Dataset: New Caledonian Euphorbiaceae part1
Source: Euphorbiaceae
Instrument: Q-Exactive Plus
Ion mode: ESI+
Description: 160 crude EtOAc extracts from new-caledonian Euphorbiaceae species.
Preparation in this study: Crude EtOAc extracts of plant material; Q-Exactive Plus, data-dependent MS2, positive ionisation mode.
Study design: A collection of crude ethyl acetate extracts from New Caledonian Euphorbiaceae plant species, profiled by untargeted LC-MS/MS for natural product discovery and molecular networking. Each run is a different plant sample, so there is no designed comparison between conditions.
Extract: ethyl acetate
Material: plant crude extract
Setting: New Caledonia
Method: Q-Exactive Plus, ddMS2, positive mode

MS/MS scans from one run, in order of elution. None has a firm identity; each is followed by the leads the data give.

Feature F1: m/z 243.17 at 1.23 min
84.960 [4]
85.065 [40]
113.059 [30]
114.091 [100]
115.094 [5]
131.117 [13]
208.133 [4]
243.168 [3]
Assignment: By mass alone: 114.091 C6H12NO+, 113.059 C6H9O2+, 85.065 C5H9O+.

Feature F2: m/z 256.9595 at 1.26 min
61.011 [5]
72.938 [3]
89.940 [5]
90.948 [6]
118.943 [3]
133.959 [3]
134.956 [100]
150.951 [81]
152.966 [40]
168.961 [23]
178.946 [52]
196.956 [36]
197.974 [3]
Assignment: Reads as inorganic or metal-containing ion. Confidence 0.80.

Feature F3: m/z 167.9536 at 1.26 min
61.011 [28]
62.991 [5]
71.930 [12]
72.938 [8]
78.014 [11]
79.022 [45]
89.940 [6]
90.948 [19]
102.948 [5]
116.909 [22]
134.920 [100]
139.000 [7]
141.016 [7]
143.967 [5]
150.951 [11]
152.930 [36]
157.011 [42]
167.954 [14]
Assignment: Reads as iron adduct ion (FeC2H8O3S+). Confidence 0.97.

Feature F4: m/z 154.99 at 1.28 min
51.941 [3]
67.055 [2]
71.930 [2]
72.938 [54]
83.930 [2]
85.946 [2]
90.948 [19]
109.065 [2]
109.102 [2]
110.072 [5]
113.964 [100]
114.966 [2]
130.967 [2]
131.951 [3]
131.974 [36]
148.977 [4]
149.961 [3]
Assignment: Reads as inorganic or metal-containing ion. Confidence 0.80.

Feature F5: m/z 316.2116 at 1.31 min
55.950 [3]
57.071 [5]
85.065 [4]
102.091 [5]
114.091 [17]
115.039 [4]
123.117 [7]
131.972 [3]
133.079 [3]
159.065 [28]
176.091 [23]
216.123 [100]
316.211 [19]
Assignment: By mass alone: 123.117 C9H15+, 114.091 C6H12NO+, 102.091 C5H12NO+.

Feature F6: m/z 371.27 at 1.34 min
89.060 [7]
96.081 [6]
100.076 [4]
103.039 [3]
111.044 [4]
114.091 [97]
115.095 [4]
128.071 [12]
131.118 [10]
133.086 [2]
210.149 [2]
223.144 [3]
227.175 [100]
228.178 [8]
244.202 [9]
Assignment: By mass alone: 131.118 C6H15N2O+, 128.071 C6H10NO2+, 114.091 C6H12NO+, 96.081 C6H10N+, 89.060 C4H9O2+.

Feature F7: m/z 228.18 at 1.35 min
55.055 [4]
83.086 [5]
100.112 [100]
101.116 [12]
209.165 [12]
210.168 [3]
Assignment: By mass alone: 100.112 C6H14N+, 83.086 C6H11+.

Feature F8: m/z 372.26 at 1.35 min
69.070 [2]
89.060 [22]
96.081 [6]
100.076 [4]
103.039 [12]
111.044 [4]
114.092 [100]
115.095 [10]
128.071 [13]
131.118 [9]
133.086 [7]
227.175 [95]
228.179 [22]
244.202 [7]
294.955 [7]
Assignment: By mass alone: 131.118 C6H15N2O+, 128.071 C6H10NO2+, 114.092 C6H12NO+, 103.039 C4H7O3+, 96.081 C6H10N+, 89.060 C4H9O2+. Possible markers: 89.060 (polyethylene glycol unit).

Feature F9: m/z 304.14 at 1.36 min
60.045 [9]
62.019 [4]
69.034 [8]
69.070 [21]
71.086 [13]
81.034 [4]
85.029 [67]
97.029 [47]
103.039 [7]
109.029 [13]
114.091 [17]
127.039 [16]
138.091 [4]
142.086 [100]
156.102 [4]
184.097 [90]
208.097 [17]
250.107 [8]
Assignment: By mass alone: 142.086 C7H12NO2+, 127.039 C6H7O3+, 114.091 C6H12NO+, 109.029 C6H5O2+, 103.039 C4H7O3+, 97.029 C5H5O2+, 85.029 C4H5O2+, 71.086 C5H11+, 69.070 C5H9+, 69.034 C4H5O+, 60.045 C2H6NO+.

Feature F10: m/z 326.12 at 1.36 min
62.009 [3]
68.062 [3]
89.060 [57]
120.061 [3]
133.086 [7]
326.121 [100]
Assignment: By mass alone: 89.060 C4H9O2+. Possible markers: 89.060 (polyethylene glycol unit).

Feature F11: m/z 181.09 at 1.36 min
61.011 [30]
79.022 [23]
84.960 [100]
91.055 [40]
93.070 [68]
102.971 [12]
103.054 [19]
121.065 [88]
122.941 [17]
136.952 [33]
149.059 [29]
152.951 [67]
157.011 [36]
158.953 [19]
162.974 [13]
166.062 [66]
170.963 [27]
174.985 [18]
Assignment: No confident match or formula.

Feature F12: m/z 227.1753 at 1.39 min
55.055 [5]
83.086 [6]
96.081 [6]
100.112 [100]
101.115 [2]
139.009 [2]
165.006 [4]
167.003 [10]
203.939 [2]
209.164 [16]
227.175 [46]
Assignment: By mass alone: 100.112 C6H14N+, 96.081 C6H10N+, 83.086 C6H11+.

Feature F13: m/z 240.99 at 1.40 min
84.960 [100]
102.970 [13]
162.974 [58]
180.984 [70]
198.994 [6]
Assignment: Reads as inorganic or metal-containing ion. Confidence 0.80.

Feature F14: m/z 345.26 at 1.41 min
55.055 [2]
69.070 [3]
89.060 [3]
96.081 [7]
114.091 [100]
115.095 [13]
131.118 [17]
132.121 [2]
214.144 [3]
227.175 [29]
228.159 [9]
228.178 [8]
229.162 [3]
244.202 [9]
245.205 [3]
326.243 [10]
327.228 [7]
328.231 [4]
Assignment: By mass alone: 131.118 C6H15N2O+, 114.091 C6H12NO+, 96.081 C6H10N+.

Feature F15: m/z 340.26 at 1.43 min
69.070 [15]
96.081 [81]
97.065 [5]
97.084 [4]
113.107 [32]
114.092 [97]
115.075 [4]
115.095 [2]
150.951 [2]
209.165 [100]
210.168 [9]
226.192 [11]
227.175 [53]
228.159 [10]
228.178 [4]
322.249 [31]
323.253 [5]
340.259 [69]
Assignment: By mass alone: 114.092 C6H12NO+, 113.107 C6H13N2+, 96.081 C6H10N+, 69.070 C5H9+.
